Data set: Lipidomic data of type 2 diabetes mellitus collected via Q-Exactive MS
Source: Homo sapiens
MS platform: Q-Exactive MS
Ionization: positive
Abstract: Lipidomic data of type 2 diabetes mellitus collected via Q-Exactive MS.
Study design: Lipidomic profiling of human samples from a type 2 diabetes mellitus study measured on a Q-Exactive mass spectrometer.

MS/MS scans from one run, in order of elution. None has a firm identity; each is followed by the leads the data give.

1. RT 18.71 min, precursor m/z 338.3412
**dominant, over 40%** 338.3409 [C22H44NO+ (precursor)]
**intermediate, 10 to 40%** 83.0860 [C6H11+] / 69.0705 [C5H9+] / 97.1015 [C7H13+] / 95.0859 [C7H11+] / 321.3148 / 81.0704 [C6H9+] / 71.0861 [C5H11+] / 57.0706 [C4H9+] / 135.1169 [C10H15+] / 303.3041 / 121.1012 [C9H13+] / 111.1170 [C8H15+] / 109.1014 [C8H13+]
**minor, up to 10%** 149.1321 [C11H17+] / 114.0913 [C6H12NO+] / 100.0760 [C5H10NO+] / 111.0806 [C7H11O+] / 93.0702 [C7H9+] / 55.0550 [C4H7+] / 107.0857 [C8H11+] / 67.0549 [C5H7+]
Annotation?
Likely formula C22H43NO ([M+H]+, ion C22H44NO+). Likely class: Fatty Acyls. Estimated probability 0.95.

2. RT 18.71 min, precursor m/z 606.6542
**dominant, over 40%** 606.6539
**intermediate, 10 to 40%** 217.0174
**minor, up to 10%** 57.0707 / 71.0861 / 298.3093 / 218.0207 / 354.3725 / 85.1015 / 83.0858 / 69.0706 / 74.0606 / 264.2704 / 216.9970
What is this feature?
Ion formula probably C41H84NO+. A better scan would help confirm this.

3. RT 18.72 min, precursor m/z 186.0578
**dominant, over 40%** 186.0577 [C8H12NO2S+ (precursor)]
**intermediate, 10 to 40%** 106.0653 [C7H8N+ loss of CH4O2S]
**minor, up to 10%** 126.0913 [C7H12NO+ loss of COS] / 168.0472 [C8H10NOS+ loss of H2O] / 93.0576 [C6H7N+•] / 130.1591 / 88.0220 [C3H6NS+ loss of C5H6O2] / 84.9601 / 127.0751 [C7H11O2+ loss of CHNS] / 87.0446 [C4H7O2+ loss of C4H5NS] / 92.0195 / 108.0808
What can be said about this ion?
Ion formula probably C8H12NO2S+. This spectrum alone may not be enough to confirm it. Estimated probability 0.83.

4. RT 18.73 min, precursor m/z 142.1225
**dominant, over 40%** 142.1224 [C8H16NO+ (precursor)] / 84.0812 [C5H10N+ loss of C3H6O] / 58.0659 [C3H8N+ loss of C5H8O]
**intermediate, 10 to 40%** 83.0498 [C5H7O+ loss of C3H9N] / 71.0609
**minor, up to 10%** 83.0861 [C6H11+ loss of C2H5NO] / 72.0450 [C3H6NO+ loss of C5H10] / 92.0199 / 60.0450 [C2H6NO+ loss of C6H10] / 100.1122 [C6H14N+ loss of C2H2O] / 99.0808 [C6H11O+ loss of C2H5N] / 57.0706 / 98.9846 / 98.0965 / 85.0846 / 67.0547 / 100.9370
Annotation?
Likely formula C8H15NO ([M+H]+, ion C8H16NO+). Estimated probability 0.71.

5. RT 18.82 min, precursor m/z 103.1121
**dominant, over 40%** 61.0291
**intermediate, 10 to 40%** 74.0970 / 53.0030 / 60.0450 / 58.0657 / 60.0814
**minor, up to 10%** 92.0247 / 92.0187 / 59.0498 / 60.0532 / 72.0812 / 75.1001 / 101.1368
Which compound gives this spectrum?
By mass alone: 74.0970 C4H12N+, 60.0814 C3H10N+, 58.0657 C3H8N+.

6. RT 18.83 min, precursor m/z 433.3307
**dominant, over 40%** 71.0861 [C5H11+] / 149.0231 [C8H5O3+] / 85.1016 [C6H13+] / 57.0707 [C4H9+]
**intermediate, 10 to 40%** 238.9996 / 116.9682 / 195.0364 / 92.0215 / 196.0392
**minor, up to 10%** 238.0856 / 89.0600 / 117.9718 / 119.0856 [C9H11+] / 415.2512 / 127.1479 [C9H19+] / 237.0829 / 99.1169 / 133.0856 / 167.0344 / 59.0613 / 161.0744 / 210.1016
Identity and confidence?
Tentatively CCCCCCCCCCOC(=O)c1ccccc1C(=O)OCCC(C)CC(C)(C)C or a related isomer (C27H44O4, [M+H]+). Likely class: Benzene and substituted derivatives. Estimated probability 0.52.

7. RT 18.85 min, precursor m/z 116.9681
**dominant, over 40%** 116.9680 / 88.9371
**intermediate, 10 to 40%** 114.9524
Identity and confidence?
Likely inorganic or metal-containing ion. Estimated probability 0.80.

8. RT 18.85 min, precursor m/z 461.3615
**dominant, over 40%** 85.1016 [C6H13+] / 149.0230 [C8H5O3+] / 71.0861 [C5H11+] / 57.0706 [C4H9+]
**intermediate, 10 to 40%** 92.0200 / 99.1174 [C7H15+]
**minor, up to 10%** 195.0359 / 141.1642 / 92.0263 / 116.9676 / 59.0610 / 195.9395 / 167.0335
Best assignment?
Tentatively CC(C)CCCCCCCCOC(=O)c1ccccc1C(=O)OCCCCCCCC(C)C or a related isomer (C29H48O4, [M+H]+). Likely class: Benzene and substituted derivatives. Estimated probability 0.51.
Chance of each structure for C29H48O4 [M+H]+: CC(C)CCCCCCCCOC(=O)c1ccccc1C(=O)OCCCCCCCC(C)C, p=0.16 | 1-O-decyl 2-O-undecyl benzene-1,2-dicarboxylate, CCCCCCCCCCCOC(=O)c1ccccc1C(=O)OCCCCCCCCCC, p=0.08 | CC(C)CCCCCCCCCCOC(=O)c1ccccc1C(=O)OCCCCCC(C)C, p=0.05 | 1-O-decyl 2-O-(9-methyldecyl) benzene-1,2-dicarboxylate, CCCCCCCCCCOC(=O)c1ccccc1C(=O)OCCCCCCCCC(C)C, p=0.04 | 2-O-(8-methylnonyl) 1-O-undecyl benzene-1,2-dicarboxylate, CCCCCCCCCCCOC(=O)c1ccccc1C(=O)OCCCCCCCC(C)C, p=0.03 | none of these, p=0.64

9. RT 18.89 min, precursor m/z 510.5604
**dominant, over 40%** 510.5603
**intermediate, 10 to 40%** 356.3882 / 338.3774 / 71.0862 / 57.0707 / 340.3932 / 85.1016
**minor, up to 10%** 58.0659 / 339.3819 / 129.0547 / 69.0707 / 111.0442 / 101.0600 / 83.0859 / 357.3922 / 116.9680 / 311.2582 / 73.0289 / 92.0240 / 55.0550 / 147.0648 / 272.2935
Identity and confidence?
The ion is C34H72NO+.

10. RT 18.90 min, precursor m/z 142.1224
**dominant, over 40%** 84.0813 [C5H10N+ loss of C3H6O] / 142.1224 [C8H16NO+ (precursor)] / 58.0659 [C3H8N+ loss of C5H8O]
**intermediate, 10 to 40%** 71.0610 / 72.0450 [C3H6NO+ loss of C5H10] / 92.0204 / 83.0497 [C5H7O+ loss of C3H9N]
**minor, up to 10%** 60.0451 [C2H6NO+ loss of C6H10] / 83.0859 [C6H11+ loss of C2H5NO] / 57.0705 / 82.0655 / 100.9370 / 98.9847 / 55.0550 / 85.0846 / 83.0609 / 126.0907
Which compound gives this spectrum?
Likely formula C8H15NO ([M+H]+, ion C8H16NO+). Estimated probability 0.71.

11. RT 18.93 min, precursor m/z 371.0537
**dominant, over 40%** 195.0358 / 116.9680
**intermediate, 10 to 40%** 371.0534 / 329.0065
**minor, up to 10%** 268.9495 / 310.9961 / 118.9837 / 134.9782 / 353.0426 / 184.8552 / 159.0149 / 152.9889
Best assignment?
Likely metal adduct ion. Estimated probability 0.78.

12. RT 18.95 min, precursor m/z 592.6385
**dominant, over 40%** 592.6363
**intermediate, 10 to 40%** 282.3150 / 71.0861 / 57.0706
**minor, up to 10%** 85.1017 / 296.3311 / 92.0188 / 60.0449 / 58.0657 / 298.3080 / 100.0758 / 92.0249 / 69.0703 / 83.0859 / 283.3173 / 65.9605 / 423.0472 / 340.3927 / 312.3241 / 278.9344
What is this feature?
By mass alone: 100.0758 C5H10NO+, 92.0249 C4H2N3+, 85.1017 C6H13+, 71.0861 C5H11+, 69.0703 C5H9+, 60.0449 C2H6NO+, 58.0657 C3H8N+.

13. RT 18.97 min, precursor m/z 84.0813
**dominant, over 40%** 55.0550 [C4H7+ loss of CH3N]
**intermediate, 10 to 40%** 84.0813 [C5H10N+ (precursor)] / 53.0029
**minor, up to 10%** 56.0585 / 75.0992 / 68.0237 / 53.0394
What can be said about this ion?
Ion formula probably C5H10N+. Estimated probability 0.85.

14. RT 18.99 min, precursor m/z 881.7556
**dominant, over 40%** 881.7543 [C55H102NaO6+ (precursor)]
**intermediate, 10 to 40%** 95.0858 [C7H11+] / 81.0704 [C6H9+]
**minor, up to 10%** 67.0549 [C5H7+] / 71.0861 [C5H11+] / 83.0859 [C6H11+] / 109.1013 [C8H13+] / 69.0704 [C5H9+] / 577.5156 / 625.5139 / 85.1017 [C6H13+] / 97.9746 / 603.5330 [C37H72NaO4+] / 579.5322 [C35H72NaO4+] / 97.1015 [C7H13+] / 599.5004 [C37H68NaO4+] / 92.0204 / 123.1169 [C9H15+] / 135.1168 [C10H15+] / 121.1015 [C9H13+] / 97.9676 / 93.0704 [C7H9+]
Best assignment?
Likely formula C55H102O6 ([M+Na]+, ion C55H102NaO6+). Likely class: Glycerolipids. Estimated probability 0.88.

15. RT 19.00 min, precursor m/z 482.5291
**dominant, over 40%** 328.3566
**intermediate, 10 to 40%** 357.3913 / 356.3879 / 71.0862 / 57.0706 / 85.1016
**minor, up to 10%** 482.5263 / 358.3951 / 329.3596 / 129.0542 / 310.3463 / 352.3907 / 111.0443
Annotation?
The ion is C32H68NO+.

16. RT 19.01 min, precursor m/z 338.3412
**dominant, over 40%** 338.3409 [C22H44NO+ (precursor)]
**intermediate, 10 to 40%** 69.0705 [C5H9+] / 97.1016 [C7H13+] / 83.0860 [C6H11+] / 321.3149 [C22H41O+ loss of NH3] / 95.0858 [C7H11+] / 81.0704 [C6H9+] / 57.0706 [C4H9+] / 71.0861 [C5H11+] / 111.1170 [C8H15+] / 121.1010 [C9H13+] / 303.3040 / 135.1169 [C10H15+] / 109.1014 [C8H13+] / 149.1320 [C11H17+]
**minor, up to 10%** 85.1017 [C6H13+] / 114.0913 [C6H12NO+] / 111.0806 [C7H11O+] / 67.0549 [C5H7+] / 107.0857 [C8H11+] / 55.0550 [C4H7+] / 100.0760 [C5H10NO+]
What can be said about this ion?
Likely formula C22H43NO ([M+H]+, ion C22H44NO+). Likely class: Fatty Acyls. Estimated probability 0.95.

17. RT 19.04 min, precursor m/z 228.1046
**dominant, over 40%** 228.1045 [C11H18NO2S+ (precursor)]
**intermediate, 10 to 40%** 186.0578 [C8H12NO2S+ loss of C3H6] / 106.0653 [C7H8N+]
**minor, up to 10%** 95.0858 [C7H11+] / 109.1013 [C8H13+] / 185.0503 [C8H11NO2S+•] / 149.0232 / 90.9770 / 175.1481 / 67.0547 [C5H7+] / 81.0702 [C6H9+] / 168.0472 [C8H10NOS+ loss of C3H8O] / 83.0859 [C6H11+] / 210.1847 / 184.0997 / 170.0628 [C8H12NOS+ loss of C3H6O] / 133.1005 [C10H13+ loss of CH5NO2S] / 93.0573 / 107.0855 / 93.0701 / 97.1015 / 147.1160
What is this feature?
Ion formula probably C11H18NO2S+. This spectrum alone may not be enough to confirm it. Estimated probability 0.72.

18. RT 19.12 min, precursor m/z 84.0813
**dominant, over 40%** 55.0550 [C4H7+ loss of CH3N]
**intermediate, 10 to 40%** 84.0812 [C5H10N+ (precursor)] / 53.0029
**minor, up to 10%** 56.0582 / 53.0393 [C4H5+ loss of CH5N]
What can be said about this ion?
Ion formula probably C5H10N+. Estimated probability 0.85.

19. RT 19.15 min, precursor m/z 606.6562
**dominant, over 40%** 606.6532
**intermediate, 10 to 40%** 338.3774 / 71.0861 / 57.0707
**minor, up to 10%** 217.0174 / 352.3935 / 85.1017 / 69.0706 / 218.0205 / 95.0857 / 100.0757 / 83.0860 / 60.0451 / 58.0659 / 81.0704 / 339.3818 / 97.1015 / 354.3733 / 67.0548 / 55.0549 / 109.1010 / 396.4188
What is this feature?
By mass alone: 100.0757 C5H10NO+, 97.1015 C7H13+, 95.0857 C7H11+, 85.1017 C6H13+, 83.0860 C6H11+, 81.0704 C6H9+, 71.0861 C5H11+.

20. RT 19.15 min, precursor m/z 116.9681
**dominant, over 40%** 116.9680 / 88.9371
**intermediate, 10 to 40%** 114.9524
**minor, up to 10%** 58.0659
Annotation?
Likely inorganic or metal-containing ion. Estimated probability 0.80.

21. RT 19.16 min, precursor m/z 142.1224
**dominant, over 40%** 142.1224 [C8H16NO+ (precursor)] / 84.0812 [C5H10N+ loss of C3H6O] / 58.0659 [C3H8N+ loss of C5H8O]
**minor, up to 10%** 83.0497 [C5H7O+ loss of C3H9N] / 71.0610 / 83.0859 [C6H11+ loss of C2H5NO] / 60.0449 [C2H6NO+ loss of C6H10] / 72.0447 [C3H6NO+ loss of C5H10] / 57.0705 [C4H9+ loss of C4H7NO] / 92.0239 / 92.0185 / 100.9369
Best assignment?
Likely formula C8H15NO ([M+H]+, ion C8H16NO+). Estimated probability 0.71.

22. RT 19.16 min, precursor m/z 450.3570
**dominant, over 40%** 60.0815 / 59.0611
**intermediate, 10 to 40%** 149.0231 [C8H5O3+] / 71.0861 [C5H11+] / 57.0707 [C4H9+] / 85.1017 [C6H13+] / 150.0263
**minor, up to 10%** 86.1049 / 89.0600 / 58.0739 / 72.0895 / 73.0289 / 405.3562 / 167.0338 / 151.0282 / 238.9986
Which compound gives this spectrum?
Ion formula probably C27H48NO4+. This ion alone may not settle the call. Estimated probability 0.89.
